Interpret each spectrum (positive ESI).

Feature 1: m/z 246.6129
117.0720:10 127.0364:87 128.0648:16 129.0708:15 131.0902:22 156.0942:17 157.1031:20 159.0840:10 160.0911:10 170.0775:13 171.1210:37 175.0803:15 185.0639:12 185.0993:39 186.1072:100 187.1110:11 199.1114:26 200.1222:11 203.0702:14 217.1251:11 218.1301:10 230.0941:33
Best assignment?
No formula scored well. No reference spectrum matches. RT = 166 s

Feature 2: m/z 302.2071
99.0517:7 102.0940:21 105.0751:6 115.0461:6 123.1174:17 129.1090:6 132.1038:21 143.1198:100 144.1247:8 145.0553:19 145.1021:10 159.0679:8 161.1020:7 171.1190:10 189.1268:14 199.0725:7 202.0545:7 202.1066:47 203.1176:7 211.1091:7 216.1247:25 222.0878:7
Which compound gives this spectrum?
Likely formula C14H27N3O4 ([M+H]+, ion C14H28N3O4+). This scan alone may not settle the call. RT = 177 s.
Ranked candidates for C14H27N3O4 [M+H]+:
0.11 Gly-Ile-Ile, CCC(C)C(NC(=O)C(NC(=O)CN)C(C)CC)C(=O)O
0.08 Gly-Ile-Leu, CCC(C)C(NC(=O)CN)C(=O)NC(CC(C)C)C(=O)O
0.07 Gly-Leu-Leu, CC(C)CC(NC(=O)C(CC(C)C)NC(=O)CN)C(=O)O
0.06 Gly-Leu-Ile, CCC(C)C(NC(=O)C(CC(C)C)NC(=O)CN)C(=O)O
0.04 Ala-Val-Ile, CCC(C)C(NC(=O)C(NC(=O)C(C)N)C(C)C)C(=O)O
0.64 other

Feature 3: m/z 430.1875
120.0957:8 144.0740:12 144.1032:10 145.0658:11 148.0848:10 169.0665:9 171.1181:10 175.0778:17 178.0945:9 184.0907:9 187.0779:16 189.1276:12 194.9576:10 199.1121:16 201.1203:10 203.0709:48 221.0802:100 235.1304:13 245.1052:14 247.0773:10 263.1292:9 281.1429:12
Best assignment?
Fragments with one fitting formula: 171.1181 C13H15+. No formula scored well. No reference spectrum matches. RT = 75 s

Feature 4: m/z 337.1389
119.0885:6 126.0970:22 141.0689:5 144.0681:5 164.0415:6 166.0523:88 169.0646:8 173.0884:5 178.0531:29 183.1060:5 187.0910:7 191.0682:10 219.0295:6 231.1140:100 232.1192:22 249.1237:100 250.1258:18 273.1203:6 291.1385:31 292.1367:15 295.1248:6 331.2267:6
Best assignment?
Likely formula C16H20N2O6 ([M+H]+, ion C16H21N2O6+). RT = 148 s

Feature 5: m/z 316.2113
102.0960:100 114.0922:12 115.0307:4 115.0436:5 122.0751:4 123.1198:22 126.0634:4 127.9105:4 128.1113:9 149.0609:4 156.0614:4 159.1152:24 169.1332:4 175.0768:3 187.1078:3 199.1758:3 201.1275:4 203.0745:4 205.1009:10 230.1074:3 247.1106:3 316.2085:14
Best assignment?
Ion formula probably C16H30NO5+. This scan alone may not settle the call. Much of the strong signal is not assigned to this ion. RT = 140 s

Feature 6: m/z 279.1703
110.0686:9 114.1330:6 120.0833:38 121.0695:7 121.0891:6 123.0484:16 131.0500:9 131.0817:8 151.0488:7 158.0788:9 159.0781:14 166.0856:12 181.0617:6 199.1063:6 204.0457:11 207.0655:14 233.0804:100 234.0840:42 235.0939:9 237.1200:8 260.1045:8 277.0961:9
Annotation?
Ion formula C15H23N2O3+; adduct and structure open. This scan alone may not settle the call. Much of the strong signal is not assigned to this ion. RT = 164 s

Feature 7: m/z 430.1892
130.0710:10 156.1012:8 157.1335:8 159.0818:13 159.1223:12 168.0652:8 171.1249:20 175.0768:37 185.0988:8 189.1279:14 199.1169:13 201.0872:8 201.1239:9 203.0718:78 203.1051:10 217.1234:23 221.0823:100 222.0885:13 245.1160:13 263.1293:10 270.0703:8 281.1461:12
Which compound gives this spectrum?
No formula scored well. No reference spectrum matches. RT = 77 s

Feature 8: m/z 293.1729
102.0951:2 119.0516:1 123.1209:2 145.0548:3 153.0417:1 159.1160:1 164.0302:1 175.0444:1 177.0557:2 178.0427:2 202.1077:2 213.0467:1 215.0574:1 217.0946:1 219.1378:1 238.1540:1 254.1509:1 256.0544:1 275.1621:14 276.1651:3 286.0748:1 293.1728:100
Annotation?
Ion formula probably C15H26NaO4+. This scan alone may not settle the call. RT = 167 s

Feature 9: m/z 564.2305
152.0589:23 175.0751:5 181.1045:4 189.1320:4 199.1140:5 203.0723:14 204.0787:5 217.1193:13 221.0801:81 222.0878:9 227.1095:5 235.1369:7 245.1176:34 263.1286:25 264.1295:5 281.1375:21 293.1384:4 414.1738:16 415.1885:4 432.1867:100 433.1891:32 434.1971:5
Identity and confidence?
Ion formula probably C25H34N5O10+. RT = 172 s

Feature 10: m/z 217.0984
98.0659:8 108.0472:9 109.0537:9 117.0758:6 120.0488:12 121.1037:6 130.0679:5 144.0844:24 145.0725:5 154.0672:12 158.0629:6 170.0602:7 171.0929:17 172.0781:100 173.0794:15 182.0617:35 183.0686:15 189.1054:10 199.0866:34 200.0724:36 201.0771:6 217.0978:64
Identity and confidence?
Precursor loses NH3 to 200.0724, CO to 189.1054, H2O + NH3 to 182.0617, CH3NO to 172.0781. Likely formula C12H12N2O2 ([M+H]+, ion C12H13N2O2+). RT = 155 s

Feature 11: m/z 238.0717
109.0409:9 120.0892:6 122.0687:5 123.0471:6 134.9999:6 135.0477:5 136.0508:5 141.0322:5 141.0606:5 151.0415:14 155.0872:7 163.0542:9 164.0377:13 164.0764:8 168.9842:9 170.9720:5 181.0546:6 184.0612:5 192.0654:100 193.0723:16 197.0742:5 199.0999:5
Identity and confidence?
Likely formula C11H11NO5 ([M+H]+, ion C11H12NO5+). This scan alone may not settle the call. RT = 139 s.
Ranked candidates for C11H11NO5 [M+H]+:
0.17 CC(C(=O)O)N1Cc2c(O)cc(O)cc2C1=O (in silico)
0.83 other

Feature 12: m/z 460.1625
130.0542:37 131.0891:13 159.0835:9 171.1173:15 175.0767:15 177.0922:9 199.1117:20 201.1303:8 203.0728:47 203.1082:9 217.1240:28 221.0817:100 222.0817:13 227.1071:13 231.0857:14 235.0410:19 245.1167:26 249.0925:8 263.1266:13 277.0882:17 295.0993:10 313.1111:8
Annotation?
Ion formula probably C20H30NO9S+. RT = 171 s

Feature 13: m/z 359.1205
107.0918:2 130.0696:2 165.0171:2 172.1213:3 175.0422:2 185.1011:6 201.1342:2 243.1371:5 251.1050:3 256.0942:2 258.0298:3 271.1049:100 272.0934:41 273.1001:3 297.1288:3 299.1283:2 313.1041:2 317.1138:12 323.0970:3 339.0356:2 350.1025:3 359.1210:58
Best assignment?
Precursor loses C2H2O to 317.1138. Ion formula probably C16H20N2NaO6+. Another ion of the same compound would help confirm this. RT = 158 s

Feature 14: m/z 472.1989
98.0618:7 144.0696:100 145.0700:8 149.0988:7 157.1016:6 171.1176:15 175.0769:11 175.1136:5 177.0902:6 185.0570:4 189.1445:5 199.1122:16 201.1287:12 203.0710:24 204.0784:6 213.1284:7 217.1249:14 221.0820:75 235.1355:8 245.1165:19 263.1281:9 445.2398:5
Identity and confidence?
Fragments with one fitting formula: 171.1176 C13H15+, 157.1016 C12H13+, 98.0618 C5H8NO+. No formula scored well. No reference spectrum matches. RT = 156 s

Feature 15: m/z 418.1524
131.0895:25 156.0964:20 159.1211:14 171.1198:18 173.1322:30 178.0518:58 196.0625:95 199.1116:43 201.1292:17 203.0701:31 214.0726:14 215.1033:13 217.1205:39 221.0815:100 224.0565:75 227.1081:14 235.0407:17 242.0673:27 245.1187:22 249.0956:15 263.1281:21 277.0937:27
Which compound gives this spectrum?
Tentative formulas, best first: C18H28NO8S+ (score 0.26, explains 91%). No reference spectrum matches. RT = 130 s

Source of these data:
Sample origin: Trachymyrmex septentrionalis fungus garden with Trichoderma
MS platform: impact
Sample metadata: extract: dichloromethane-methanol 2:1; material: fungus garden; treatment: Trichoderma sp. JKS1884
Dataset: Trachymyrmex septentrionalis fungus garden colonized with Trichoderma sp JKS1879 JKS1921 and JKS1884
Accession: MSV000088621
